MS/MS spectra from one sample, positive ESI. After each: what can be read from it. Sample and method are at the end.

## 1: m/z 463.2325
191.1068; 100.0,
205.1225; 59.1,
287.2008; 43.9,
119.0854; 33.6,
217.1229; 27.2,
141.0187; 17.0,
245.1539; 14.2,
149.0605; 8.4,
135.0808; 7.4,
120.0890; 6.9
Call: Tentative composition C25H35O8+. Estimated probability 0.85. RT 573 s.

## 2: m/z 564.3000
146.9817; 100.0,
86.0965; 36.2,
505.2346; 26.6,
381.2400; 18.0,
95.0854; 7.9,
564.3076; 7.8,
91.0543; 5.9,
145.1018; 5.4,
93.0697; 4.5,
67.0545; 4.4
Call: No confident match or formula. RT 576 s.

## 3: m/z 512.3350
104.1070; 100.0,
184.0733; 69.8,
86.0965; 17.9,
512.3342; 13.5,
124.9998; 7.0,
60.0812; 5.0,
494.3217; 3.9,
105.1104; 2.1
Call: Tentatively the lipid LPC 16:0;O (C24H50NO8P, [M+H]+). Estimated probability 0.99. RT 576 s.

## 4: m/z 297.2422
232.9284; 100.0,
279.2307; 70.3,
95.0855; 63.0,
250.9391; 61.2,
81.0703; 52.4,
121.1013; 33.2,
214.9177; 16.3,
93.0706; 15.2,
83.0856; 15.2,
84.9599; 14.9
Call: The ion is C18H33O3+. Estimated probability 0.97. RT 577 s.

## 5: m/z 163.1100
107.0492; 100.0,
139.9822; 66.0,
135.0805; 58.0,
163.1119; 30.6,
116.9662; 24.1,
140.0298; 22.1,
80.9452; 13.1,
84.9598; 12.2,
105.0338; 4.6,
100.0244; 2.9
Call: Ion C11H15O+, likely [M+H]+ of C11H14O; structure open. Estimated probability 0.88. RT 579 s.

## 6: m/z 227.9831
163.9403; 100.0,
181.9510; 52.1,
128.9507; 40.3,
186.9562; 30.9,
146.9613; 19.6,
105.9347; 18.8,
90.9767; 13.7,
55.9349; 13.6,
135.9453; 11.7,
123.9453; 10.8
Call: Likely inorganic or metal-containing ion. Estimated probability 0.80. RT 582 s.

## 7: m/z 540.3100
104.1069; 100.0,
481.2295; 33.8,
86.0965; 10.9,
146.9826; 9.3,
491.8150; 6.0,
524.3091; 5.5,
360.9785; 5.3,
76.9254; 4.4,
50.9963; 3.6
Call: Tentative composition C26H48NNaO7P+. This ion alone may not settle the call. Estimated probability 0.52. RT 583 s.

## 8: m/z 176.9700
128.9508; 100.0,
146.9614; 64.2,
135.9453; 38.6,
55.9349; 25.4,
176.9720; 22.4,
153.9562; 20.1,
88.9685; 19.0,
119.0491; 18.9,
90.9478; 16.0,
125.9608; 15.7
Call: Likely inorganic or metal-containing ion. Estimated probability 0.80. RT 584 s.

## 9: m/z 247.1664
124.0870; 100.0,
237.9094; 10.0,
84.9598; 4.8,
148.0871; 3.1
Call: Tentative composition C12H19N6+. Estimated probability 0.89. RT 585 s.

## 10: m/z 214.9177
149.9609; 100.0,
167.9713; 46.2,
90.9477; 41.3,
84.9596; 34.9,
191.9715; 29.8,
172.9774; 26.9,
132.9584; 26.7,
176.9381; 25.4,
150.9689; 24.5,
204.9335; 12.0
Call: Likely inorganic or metal-containing ion. Estimated probability 0.80. RT 589 s.

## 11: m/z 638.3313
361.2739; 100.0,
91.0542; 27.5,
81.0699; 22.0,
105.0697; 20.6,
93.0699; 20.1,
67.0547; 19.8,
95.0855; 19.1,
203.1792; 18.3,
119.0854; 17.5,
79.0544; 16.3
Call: Probably LPI 20:4, C29H49O12P, as [M+NH4]+. Estimated probability 0.86. RT 597 s.

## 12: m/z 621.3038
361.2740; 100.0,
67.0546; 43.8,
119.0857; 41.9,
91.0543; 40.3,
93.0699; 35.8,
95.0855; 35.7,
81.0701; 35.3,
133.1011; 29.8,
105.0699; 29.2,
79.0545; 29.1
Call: Tentatively the lipid LPI 20:4 (C29H49O12P, [M+H]+). Estimated probability 0.55. RT 598 s.

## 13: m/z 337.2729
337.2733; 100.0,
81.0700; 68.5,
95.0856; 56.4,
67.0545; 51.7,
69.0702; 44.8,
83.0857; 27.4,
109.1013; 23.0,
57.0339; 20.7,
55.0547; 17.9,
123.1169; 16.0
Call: Probably MG 18:2, C21H38O4, as [M+H-H2O]+. Estimated probability 0.70. RT 602 s.

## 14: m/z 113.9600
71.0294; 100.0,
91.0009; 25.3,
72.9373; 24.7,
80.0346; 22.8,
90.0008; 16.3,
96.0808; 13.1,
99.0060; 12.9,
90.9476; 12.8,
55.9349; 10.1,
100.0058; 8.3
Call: Unassigned. RT 602 s.

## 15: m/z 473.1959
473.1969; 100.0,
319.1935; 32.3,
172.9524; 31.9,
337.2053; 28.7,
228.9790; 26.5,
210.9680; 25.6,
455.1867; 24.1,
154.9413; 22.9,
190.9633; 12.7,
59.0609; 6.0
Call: Precursor loses H2O to 455.1867. RT 603 s.

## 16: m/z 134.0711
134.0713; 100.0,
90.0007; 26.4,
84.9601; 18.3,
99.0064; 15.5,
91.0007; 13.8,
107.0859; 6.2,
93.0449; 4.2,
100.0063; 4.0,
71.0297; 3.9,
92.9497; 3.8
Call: Tentative composition C7H8N3+. The call may need more than this one scan. RT 604 s.

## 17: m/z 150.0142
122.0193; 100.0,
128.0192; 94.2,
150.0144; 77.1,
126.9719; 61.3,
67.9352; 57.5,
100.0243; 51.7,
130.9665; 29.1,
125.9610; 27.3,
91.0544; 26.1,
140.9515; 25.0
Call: Precursor loses CO to 122.0193. RT 605 s.

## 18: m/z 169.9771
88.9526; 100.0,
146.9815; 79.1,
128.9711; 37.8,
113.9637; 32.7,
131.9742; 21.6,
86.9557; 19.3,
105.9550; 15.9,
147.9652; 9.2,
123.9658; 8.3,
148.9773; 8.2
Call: Likely inorganic or metal-containing ion. Estimated probability 0.80. RT 609 s.

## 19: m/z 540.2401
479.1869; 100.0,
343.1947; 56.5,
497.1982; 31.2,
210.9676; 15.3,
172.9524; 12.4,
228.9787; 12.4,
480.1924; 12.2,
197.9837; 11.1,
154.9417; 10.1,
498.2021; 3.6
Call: Ranked ion formulas (unconfirmed): C28H39NNaO6S+ (score 0.13, explains 90%). RT 611 s.

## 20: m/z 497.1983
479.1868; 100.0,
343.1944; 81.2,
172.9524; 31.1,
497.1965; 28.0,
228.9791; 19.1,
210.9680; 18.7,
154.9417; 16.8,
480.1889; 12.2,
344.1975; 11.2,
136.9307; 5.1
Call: Ranked ion formulas (unconfirmed): C24H34KN4O3S+ (score 0.77, explains 80%). The first would be C24H34N4O3S as [M+K]+. Precursor loses H2O to 479.1868. RT 613 s.

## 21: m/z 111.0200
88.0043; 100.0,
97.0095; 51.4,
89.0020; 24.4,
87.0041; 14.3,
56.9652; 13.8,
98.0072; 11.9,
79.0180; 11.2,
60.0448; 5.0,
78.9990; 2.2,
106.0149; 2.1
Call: Unknown. RT 614 s.

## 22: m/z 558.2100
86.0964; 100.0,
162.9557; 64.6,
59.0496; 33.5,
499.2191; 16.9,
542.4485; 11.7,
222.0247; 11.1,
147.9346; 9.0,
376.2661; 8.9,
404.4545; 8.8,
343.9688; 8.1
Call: Unknown. RT 614 s.

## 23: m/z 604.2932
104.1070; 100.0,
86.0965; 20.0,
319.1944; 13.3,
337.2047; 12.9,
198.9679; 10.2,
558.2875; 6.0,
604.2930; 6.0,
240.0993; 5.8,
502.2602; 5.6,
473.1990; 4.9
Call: Unassigned. RT 616 s.

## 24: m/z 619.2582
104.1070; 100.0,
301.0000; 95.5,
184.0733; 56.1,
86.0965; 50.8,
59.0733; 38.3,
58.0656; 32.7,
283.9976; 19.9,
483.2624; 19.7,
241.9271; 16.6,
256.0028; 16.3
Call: No annotation. RT 616 s.

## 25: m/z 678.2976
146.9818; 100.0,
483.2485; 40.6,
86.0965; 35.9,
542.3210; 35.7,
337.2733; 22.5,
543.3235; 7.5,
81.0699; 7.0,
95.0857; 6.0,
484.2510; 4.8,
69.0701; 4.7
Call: No confident match or formula. RT 616 s.

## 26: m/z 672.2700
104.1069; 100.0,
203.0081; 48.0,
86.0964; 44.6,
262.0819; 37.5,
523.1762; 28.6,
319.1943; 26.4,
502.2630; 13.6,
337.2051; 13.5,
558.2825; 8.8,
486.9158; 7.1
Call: Not annotated. RT 617 s.

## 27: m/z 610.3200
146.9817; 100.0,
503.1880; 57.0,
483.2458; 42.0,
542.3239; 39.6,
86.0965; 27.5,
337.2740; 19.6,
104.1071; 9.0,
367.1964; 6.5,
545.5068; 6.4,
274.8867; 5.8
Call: No confident match or formula. RT 617 s.

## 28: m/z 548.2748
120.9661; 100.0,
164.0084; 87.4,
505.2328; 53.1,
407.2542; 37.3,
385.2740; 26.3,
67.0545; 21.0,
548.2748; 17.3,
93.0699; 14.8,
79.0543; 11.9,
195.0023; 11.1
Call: The ion is C27H44NNaO7P+. Likely class: Glycerophospholipids. Estimated probability 0.99. RT 619 s.

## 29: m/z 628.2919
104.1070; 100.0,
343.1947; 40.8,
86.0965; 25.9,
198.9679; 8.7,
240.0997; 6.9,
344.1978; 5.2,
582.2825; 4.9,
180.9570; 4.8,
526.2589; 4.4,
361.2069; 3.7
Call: Not annotated. RT 623 s.

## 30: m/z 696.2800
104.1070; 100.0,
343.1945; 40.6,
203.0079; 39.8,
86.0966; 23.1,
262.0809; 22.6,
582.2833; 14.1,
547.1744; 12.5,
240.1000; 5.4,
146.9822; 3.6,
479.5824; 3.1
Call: Unassigned. RT 623 s.

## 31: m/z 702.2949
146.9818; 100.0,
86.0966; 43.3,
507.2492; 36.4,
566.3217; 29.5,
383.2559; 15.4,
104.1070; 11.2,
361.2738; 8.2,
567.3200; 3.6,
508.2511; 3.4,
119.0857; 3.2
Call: Unassigned. RT 624 s.

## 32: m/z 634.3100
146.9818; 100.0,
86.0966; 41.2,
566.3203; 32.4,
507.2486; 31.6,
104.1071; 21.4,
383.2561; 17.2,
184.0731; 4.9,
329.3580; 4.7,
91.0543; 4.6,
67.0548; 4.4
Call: Not annotated. RT 624 s.

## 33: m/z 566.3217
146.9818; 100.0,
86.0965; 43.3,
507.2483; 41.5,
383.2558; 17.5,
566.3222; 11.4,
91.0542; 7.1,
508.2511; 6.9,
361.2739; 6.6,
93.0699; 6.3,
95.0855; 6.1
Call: Ion C28H50NNaO7P+, likely [M+Na]+ of C28H50NO7P; structure open. Estimated probability 0.98. RT 625 s.

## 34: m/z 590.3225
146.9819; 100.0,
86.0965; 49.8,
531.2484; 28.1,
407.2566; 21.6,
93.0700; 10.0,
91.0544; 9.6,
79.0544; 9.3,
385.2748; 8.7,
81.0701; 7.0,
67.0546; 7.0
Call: Tentatively the lipid LPC 22:6 (C30H50NO7P, [M+Na]+). Estimated probability 0.60. RT 628 s.

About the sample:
Mass spectrometer: Q-Exactive plus
This injection: run type: standard; material: NIST standard mixture; dose: 0.25 relative concentration; method: MS1 resolution 17K, TOP8
Study: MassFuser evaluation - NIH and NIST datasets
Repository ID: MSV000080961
